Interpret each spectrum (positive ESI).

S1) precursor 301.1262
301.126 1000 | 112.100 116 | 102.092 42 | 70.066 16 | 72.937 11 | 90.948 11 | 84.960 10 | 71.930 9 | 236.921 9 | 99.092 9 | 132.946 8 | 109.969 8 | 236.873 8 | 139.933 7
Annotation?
Small ions: 102.092 C5H12NO+, 99.092 C5H11N2+, 70.066 C4H8N+. No confident formula. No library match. RT = 0.8 min

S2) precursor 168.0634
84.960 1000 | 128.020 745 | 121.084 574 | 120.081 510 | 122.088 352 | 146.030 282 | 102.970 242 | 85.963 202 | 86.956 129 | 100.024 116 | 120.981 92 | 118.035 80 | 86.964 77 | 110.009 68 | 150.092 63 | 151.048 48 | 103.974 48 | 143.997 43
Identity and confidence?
No confident formula. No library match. RT = 0.5 min

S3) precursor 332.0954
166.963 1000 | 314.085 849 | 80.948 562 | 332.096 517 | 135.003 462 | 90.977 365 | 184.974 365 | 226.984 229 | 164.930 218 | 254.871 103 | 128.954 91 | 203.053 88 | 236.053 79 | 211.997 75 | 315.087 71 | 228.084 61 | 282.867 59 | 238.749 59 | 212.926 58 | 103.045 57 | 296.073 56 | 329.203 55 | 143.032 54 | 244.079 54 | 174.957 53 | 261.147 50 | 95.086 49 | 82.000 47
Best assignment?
Tentative composition C11H19NNaO9+. Some main peaks are unassigned, so the spectrum may be mixed. RT = 0.2 min

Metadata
Organism: Mus musculus
Instrument: Q Exactive
Study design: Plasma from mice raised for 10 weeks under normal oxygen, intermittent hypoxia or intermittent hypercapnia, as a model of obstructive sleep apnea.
Material: blood plasma
Time: 10 weeks
Study: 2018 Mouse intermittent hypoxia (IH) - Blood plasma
Tags: intermittent hypoxia, Blood plasma
